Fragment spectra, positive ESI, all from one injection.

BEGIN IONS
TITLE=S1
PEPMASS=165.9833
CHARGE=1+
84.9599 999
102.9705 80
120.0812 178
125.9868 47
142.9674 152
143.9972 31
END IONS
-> Reads as inorganic or metal-containing ion. Estimated probability 0.80. RT = 4 s

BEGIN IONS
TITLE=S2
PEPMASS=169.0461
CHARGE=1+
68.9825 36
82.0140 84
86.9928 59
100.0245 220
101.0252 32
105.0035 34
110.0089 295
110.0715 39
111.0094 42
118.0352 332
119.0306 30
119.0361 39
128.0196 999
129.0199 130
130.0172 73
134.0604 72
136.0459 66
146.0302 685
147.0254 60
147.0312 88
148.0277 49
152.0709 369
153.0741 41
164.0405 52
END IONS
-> Likely magnesium adduct ion: MgC5H9N2O3+. A better scan would help confirm this. Estimated probability 0.91. RT = 13 s

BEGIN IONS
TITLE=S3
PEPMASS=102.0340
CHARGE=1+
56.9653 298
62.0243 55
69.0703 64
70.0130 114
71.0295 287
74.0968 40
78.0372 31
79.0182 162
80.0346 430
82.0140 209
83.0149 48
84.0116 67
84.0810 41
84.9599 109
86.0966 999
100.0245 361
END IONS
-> No confident formula. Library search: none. RT = 13 s

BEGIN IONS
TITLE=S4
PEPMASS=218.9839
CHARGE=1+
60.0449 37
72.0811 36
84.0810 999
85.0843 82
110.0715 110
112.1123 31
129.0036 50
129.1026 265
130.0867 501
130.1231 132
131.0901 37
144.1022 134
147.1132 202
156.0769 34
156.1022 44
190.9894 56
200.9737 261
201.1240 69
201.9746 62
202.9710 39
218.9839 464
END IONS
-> Best ion formula, uncertain: C7H4N2NaO3S+. The call may need more than this one scan. Much of the strong signal is not assigned to this ion. RT = 14 s

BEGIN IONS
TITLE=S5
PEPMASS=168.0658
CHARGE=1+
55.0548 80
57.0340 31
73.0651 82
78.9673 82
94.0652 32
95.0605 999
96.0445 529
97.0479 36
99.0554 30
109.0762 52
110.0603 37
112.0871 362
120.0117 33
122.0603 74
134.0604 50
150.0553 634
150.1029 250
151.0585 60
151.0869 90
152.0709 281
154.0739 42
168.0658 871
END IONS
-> The ion is C8H10NO3+. RT = 20 s

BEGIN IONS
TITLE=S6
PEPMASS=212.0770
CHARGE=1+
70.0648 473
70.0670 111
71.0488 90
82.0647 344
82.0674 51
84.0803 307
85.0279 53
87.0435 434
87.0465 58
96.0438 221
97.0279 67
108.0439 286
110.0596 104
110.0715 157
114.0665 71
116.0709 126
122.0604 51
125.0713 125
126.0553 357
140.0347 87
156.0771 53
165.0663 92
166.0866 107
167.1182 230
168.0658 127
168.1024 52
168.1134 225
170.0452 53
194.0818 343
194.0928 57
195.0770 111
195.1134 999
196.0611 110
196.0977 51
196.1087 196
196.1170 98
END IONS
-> Low-mass fragments fit 156.0771 C6H10N3O2+, 114.0665 C4H8N3O+, 110.0715 C5H8N3+. No confident formula. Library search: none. RT = 20 s

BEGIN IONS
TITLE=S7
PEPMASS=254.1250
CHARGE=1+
70.0655 107 C4H8N+
72.0811 128 C4H10N+
81.0338 48 C5H5O+
84.0810 316 C5H10N+
85.0650 105 C5H9O+
86.0966 32
101.0600 34
108.0446 104 C6H6NO+
110.0716 122 C5H8N3+
111.0443 33
116.0710 49 C5H10NO2+
118.0865 151 C5H12NO2+
122.0604 34
124.0397 63 C6H6NO2+
124.0761 36
126.0553 221 C6H8NO2+
130.0867 109 C6H12NO2+
137.0463 999 C5H5N4O+
138.0497 71
140.0822 45 C6H10N3O+
153.0662 35
155.0429 38
156.0770 31
192.1024 73
192.1135 36
210.1131 206
236.0924 48
237.0872 92
237.1234 34
237.1347 41
238.1081 91
END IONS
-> Tentatively Didanosine, O=c1nc[nH]c2c1ncn2C1CCC(CO)O1 or a related isomer (C10H12N4O3, [M+NH4]+). Estimated probability 0.69. RT = 20 s.
Ranked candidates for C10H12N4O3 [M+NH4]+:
Didanosine, O=c1nc[nH]c2c1ncn2C1CCC(CO)O1 (0.43)
none of these (0.57)

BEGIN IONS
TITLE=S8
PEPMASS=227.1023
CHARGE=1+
55.0548 106 C4H7+
70.0655 404 C4H8N+
72.0811 732 C4H10N+
83.0606 536 C4H7N2+
84.0446 999 C4H6NO+
84.0810 463 C5H10N+
85.0650 110
96.0445 221 C5H6NO+
101.0599 163 C5H9O2+
108.0446 192 C6H6NO+
110.0715 151
111.0443 121 C6H7O2+
112.0508 220
114.0665 170
116.0709 858 C5H10NO2+
118.0865 454 C5H12NO2+
125.0713 154 C6H9N2O+
126.0553 302 C6H8NO2+
138.0918 95 C8H12NO+ (loss of C2H3NO3)
142.0867 92 C7H12NO2+ (loss of C3H3NO2)
155.1182 67 C8H15N2O+ (loss of C2O3)
156.0769 102
180.1023 140
181.0977 161 C9H13N2O2+ (loss of CH2O2)
181.1339 73
182.0817 81 C9H12NO3+ (loss of CH3NO)
182.0929 60
182.1294 218
183.1133 768 C9H15N2O2+ (loss of CO2)
209.0925 109 C10H13N2O3+ (loss of H2O)
209.1289 930
210.0766 71 C10H12NO4+ (loss of NH3)
210.1133 66
210.1326 216
211.1081 85
227.1026 410 C10H15N2O4+ precursor
END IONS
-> C10H15N2O4+; most likely C10H14N2O4 as [M+H]+. No structure assigned. Estimated probability 0.72. RT = 21 s

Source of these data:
Organism: Homo sapiens
Acquired on: Q Exactive
Study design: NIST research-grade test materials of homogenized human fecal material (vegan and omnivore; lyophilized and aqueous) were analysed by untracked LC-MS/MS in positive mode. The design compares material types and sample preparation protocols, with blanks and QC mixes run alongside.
Extract: methanol-water (1:1)
Material: feces
Treatment: omnivore diet
Method: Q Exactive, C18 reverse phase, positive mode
Material form: aqueous
Dataset: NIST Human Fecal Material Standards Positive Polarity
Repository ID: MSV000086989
